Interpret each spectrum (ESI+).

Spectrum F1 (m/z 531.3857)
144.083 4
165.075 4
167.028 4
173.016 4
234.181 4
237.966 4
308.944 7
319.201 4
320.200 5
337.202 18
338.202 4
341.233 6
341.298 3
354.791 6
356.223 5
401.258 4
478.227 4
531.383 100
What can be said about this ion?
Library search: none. No formula scored well. Observed at 9.1 min.

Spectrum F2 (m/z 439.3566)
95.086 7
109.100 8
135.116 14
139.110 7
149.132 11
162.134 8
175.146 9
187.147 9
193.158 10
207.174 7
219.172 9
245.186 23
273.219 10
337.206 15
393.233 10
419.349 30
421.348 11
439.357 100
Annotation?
Ion formula probably C30H47O2+. Observed at 9.0 min.

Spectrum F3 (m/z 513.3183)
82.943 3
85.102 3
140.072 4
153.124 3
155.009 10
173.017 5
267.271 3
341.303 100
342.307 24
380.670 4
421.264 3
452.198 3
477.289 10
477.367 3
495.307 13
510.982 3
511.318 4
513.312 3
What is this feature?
Tentatively the lipid LPG 18:0 (C24H49O9P, [M+H]+). This scan alone may not settle the call. Observed at 9.0 min.
Peaks: 341.303 C21H41O3+; 495.307 C24H48O8P+

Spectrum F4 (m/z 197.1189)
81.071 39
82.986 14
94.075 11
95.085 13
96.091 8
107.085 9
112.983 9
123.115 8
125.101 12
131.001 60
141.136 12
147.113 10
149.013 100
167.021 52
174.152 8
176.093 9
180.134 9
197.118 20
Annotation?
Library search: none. No formula scored well. Fragments with one fitting formula: 95.085 C7H11+, 81.071 C6H9+. Observed at 9.1 min.

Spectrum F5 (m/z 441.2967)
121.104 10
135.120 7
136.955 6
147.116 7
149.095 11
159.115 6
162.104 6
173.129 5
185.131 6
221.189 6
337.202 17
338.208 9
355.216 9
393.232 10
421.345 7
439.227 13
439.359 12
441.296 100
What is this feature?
Ion formula probably C21H46O7P+. This scan alone may not settle the call. Observed at 9.1 min.

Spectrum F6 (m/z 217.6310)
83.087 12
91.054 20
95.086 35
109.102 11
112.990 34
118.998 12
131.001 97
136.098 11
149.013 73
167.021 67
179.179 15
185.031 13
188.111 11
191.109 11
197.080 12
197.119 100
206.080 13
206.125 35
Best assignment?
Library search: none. No formula scored well. Observed at 9.1 min.

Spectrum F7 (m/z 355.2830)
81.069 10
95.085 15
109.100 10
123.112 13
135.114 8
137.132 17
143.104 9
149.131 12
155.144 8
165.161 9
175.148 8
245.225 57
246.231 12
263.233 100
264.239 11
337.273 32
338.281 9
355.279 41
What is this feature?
Composition C21H39O4+; not identified further. This scan alone may not settle the call. Observed at 9.2 min.

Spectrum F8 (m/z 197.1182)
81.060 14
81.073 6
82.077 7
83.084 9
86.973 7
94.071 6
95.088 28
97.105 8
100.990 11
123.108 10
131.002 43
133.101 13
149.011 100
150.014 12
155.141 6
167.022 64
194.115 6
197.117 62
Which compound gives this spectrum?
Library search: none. No formula scored well. Fragments with one fitting formula: 133.101 C10H13+. Observed at 9.2 min.

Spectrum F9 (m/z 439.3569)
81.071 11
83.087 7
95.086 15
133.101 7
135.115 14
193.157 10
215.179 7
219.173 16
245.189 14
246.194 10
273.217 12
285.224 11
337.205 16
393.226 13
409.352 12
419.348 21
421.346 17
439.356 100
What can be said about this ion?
Ion formula probably C30H47O2+. This scan alone may not settle the call. Observed at 9.0 min.

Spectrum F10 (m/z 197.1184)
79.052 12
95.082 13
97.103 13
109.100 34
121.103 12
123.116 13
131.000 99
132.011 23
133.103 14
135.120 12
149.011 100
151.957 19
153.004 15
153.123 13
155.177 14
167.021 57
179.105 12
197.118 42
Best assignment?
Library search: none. No formula scored well. Neutral losses: CH2O2 + H2O to 133.103. Fragments with one fitting formula: 123.116 C9H15+. Observed at 9.2 min.

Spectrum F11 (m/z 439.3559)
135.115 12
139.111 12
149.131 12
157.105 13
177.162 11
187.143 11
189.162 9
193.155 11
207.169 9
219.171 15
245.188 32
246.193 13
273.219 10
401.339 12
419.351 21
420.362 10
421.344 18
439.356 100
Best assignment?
Ion formula probably C30H47O2+. This scan alone may not settle the call. Observed at 9.0 min.

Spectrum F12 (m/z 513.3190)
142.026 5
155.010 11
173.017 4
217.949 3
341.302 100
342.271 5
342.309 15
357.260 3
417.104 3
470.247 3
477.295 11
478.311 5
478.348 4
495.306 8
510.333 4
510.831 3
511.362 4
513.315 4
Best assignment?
Composition C24H50O9P+; not identified further. This scan alone may not settle the call. Observed at 9.0 min.

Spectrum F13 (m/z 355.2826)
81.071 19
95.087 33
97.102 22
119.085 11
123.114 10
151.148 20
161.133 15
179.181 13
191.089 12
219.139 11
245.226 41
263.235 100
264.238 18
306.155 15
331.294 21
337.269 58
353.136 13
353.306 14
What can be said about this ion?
Probably MG 18:2, C21H38O4, as [M+H]+. Observed at 9.0 min.

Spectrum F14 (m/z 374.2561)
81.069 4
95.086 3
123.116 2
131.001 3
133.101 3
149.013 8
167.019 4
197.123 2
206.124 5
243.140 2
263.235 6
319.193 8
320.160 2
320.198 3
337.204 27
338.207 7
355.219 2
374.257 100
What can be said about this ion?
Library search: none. No formula scored well. Fragments with one fitting formula: 133.101 C10H13+, 123.116 C9H15+, 95.086 C7H11+, 81.069 C6H9+. Observed at 9.1 min.

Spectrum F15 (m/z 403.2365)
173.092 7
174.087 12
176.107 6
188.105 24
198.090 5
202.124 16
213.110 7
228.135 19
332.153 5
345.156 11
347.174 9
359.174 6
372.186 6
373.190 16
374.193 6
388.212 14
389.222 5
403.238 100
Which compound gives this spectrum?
Ion formula probably C26H31N2O2+. This scan alone may not settle the call. Observed at 9.1 min.

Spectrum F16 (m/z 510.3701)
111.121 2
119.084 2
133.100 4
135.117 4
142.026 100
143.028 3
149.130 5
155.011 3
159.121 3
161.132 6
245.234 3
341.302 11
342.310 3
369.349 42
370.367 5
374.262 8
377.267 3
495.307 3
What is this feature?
[M+H]+ of C29H52NO4P; probably CC(C)CCCC(C)C1CCC2C3CC=C4CC(OP(=O)(O)OCCN)CCC4(C)C3CCC12C or a near isomer. Likely class: Steroids and steroid derivatives. Observed at 9.2 min.
Peaks: 142.026 C2H9NO4P+; 161.132 C12H17+; 369.349 C27H45+
Ranked candidates for C29H52NO4P [M+H]+: 0.34 CC(C)CCCC(C)C1CCC2C3CC=C4CC(OP(=O)(O)OCCN)CCC4(C)C3CCC12C; 0.66 something else

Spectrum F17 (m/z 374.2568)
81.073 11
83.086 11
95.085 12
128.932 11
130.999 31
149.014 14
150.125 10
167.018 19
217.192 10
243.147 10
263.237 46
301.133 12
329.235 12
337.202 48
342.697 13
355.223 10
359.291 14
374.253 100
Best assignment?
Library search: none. No formula scored well. Neutral losses: CH3NO to 329.235. Fragments with one fitting formula: 95.085 C7H11+, 83.086 C6H11+. Observed at 9.1 min.

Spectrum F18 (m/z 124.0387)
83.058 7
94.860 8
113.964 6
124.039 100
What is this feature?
Ion formula probably C6H6NO2+. Observed at 9.0 min.

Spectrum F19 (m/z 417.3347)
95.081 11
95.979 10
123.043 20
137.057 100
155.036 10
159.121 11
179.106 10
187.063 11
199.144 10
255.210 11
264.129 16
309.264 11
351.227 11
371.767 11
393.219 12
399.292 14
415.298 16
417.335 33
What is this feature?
Ion formula probably C27H45O3+. Some main peaks are unassigned, so the spectrum may be mixed. Observed at 8.9 min.

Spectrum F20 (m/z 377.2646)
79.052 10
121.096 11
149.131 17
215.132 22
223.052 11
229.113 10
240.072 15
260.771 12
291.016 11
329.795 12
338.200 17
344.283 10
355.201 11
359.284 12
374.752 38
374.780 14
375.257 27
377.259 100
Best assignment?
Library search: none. No formula scored well. Fragments with one fitting formula: 121.096 C4H13N2O2+. Observed at 9.0 min.

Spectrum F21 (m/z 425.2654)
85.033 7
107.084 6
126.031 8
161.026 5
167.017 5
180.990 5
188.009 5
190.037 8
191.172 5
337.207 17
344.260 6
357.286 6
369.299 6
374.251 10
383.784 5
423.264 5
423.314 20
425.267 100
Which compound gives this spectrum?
Ion formula probably C20H42O7P+. This scan alone may not settle the call. Observed at 9.1 min.

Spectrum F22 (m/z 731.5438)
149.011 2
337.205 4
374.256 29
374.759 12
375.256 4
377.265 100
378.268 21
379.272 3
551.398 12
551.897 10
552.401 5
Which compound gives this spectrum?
Ion formula probably C42H76NaO8+. This scan alone may not settle the call. Observed at 9.2 min.
Peaks: 377.265 C21H38NaO4+; 551.398 C32H55O7+

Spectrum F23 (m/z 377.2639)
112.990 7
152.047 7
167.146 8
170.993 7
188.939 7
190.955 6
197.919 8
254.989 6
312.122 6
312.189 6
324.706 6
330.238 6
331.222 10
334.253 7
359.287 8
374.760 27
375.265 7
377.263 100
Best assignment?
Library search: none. No formula scored well. Neutral losses: C2H6O to 331.222. Observed at 9.1 min.

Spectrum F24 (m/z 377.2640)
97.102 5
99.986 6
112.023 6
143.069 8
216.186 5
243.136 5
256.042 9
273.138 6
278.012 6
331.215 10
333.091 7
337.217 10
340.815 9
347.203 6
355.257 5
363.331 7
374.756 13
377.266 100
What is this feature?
Ion formula probably C21H38NaO4+. This scan alone may not settle the call. Observed at 9.1 min.

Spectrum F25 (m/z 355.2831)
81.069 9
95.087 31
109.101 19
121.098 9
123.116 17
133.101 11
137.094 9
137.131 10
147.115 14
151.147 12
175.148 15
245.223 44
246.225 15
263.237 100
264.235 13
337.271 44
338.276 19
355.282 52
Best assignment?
Composition C21H39O4+; not identified further. This scan alone may not settle the call. Observed at 9.1 min.
Peaks: 81.069 C6H9+; 109.101 C8H13+; 123.116 C9H15+; 133.101 C10H13+; 151.147 C11H19+; 175.148 C13H19+; 263.237 C18H31O+; 337.271 C21H37O3+; 355.282 precursor

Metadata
Organism or sample type: Mus musculus
Acquired on: maXis
Preparation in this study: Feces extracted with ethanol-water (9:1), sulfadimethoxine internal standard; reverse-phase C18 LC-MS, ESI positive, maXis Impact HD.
Sample: method: reverse phase C18, ESI positive, maXis Impact HD; antibiotics: none; material: feces; strain: C57Bl/6; extract: ethanol-water (9:1); treatment: normal chow diet; time: 6 months
Project: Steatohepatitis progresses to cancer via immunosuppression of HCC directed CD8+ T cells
